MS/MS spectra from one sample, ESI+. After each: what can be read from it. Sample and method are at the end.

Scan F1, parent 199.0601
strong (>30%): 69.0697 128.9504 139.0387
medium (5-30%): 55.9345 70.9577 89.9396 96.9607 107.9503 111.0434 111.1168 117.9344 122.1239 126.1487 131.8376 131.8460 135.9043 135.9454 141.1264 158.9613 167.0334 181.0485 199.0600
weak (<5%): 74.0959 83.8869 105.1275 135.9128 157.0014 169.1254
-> Likely formula C9H10O5 ([M+H]+, ion C9H11O5+). Much of the strong signal is not assigned to this ion. tR 5.3 min.

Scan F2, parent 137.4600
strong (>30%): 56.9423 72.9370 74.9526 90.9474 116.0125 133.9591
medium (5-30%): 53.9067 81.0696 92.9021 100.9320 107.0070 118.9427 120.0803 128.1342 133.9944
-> No annotation. tR 5.3 min.

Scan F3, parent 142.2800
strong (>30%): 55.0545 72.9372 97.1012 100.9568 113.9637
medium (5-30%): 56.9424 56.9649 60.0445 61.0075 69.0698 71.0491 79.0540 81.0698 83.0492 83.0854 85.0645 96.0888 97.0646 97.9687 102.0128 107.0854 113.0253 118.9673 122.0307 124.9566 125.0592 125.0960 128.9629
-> Unassigned. tR 5.3 min.

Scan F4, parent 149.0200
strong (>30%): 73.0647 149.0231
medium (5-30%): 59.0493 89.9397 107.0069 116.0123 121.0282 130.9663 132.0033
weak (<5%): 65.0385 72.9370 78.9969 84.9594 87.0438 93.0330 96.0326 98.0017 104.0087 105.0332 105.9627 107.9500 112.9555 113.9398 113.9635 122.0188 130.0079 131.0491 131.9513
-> Not annotated. tR 5.3 min.

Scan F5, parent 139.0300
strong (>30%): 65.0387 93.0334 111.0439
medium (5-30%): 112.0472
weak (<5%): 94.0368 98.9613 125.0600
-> Small ions: 65.0387 C5H5+. tR 5.3 min.

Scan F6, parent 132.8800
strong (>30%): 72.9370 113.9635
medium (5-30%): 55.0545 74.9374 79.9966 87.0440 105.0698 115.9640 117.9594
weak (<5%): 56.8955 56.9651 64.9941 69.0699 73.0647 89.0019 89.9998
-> Not annotated. tR 5.4 min.

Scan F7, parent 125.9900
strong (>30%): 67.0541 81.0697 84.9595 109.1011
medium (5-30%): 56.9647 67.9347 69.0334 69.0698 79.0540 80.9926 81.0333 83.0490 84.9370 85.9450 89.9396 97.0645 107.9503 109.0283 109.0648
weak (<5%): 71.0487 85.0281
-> No annotation. tR 5.4 min.

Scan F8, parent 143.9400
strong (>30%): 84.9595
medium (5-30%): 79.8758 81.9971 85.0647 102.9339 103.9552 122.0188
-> Reads as inorganic or metal-containing ion. Estimated probability 0.80. tR 5.4 min.

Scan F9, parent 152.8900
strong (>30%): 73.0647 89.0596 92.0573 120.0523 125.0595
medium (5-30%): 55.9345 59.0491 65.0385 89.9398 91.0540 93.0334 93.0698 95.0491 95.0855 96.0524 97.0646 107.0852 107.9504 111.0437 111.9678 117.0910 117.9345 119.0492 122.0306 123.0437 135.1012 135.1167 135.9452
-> No annotation. tR 5.4 min.

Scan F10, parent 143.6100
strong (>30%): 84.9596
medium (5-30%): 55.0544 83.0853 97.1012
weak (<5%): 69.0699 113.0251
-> Unknown. tR 5.5 min.

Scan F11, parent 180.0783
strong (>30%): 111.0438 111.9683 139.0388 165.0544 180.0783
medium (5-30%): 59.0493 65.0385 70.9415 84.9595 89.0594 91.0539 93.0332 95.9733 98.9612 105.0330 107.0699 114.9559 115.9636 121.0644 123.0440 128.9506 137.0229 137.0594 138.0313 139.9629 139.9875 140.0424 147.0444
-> Neutral losses: C3H6 to 138.0313. Small ions: 139.0388 C7H7O3+, 123.0440 C7H7O2+, 91.0539 C7H7+, 89.0594 C4H9O2+, 65.0385 C5H5+, 59.0493 C3H7O+. Commonly read as 89.0594 (polyethylene glycol unit), though other structures fit. tR 5.5 min.

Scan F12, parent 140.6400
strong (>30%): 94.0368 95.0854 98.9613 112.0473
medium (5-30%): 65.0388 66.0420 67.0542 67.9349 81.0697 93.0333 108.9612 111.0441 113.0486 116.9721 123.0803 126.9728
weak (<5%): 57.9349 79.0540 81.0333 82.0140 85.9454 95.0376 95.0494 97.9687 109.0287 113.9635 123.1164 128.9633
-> Unassigned. tR 5.5 min.

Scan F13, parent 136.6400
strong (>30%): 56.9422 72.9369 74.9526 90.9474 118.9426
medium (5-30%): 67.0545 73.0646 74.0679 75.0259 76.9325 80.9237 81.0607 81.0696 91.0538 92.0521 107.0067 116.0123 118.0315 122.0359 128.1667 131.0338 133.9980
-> Unassigned. tR 5.6 min.

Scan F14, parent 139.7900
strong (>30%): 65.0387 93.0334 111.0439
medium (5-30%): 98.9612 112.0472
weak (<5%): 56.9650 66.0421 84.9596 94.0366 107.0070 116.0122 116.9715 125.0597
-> Unassigned. tR 5.6 min.

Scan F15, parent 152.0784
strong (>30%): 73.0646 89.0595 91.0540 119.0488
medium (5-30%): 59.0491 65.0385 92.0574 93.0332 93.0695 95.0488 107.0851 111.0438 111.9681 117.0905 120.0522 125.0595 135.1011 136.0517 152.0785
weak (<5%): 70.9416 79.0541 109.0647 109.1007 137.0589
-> Small ions: 59.0491 C3H7O+. tR 5.6 min.

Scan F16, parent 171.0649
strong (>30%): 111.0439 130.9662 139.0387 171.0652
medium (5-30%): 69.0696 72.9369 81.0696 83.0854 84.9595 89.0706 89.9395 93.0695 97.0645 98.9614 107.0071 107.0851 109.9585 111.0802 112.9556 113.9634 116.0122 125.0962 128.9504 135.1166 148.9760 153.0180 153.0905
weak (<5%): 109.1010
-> Likely formula C8H10O4 ([M+H]+, ion C8H11O4+). tR 5.6 min.

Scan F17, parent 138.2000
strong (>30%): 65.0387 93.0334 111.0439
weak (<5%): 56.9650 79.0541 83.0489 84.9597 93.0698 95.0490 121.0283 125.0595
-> Not annotated. tR 5.7 min.

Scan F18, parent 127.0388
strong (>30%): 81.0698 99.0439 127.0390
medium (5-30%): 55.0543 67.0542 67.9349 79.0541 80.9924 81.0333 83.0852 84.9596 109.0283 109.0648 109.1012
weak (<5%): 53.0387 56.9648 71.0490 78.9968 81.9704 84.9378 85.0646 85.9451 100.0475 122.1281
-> Ion formula C6H7O3+; adduct and structure open. This ion alone may not settle the call. tR 5.7 min.

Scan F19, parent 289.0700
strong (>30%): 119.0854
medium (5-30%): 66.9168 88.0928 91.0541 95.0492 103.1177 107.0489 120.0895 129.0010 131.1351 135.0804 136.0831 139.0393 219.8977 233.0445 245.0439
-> Tentative composition C15H13O6+. tR 5.7 min.

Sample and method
Organisms in the study include: Bacteria, Fungi
Instrument: Q Exactive Plus
Study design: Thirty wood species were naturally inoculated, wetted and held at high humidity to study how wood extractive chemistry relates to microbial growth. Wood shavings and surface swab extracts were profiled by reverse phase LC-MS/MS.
This injection: material: wood shavings extract; method: reverse phase LC-MS/MS, Q Exactive Plus; extract: 50% methanol soak
Study: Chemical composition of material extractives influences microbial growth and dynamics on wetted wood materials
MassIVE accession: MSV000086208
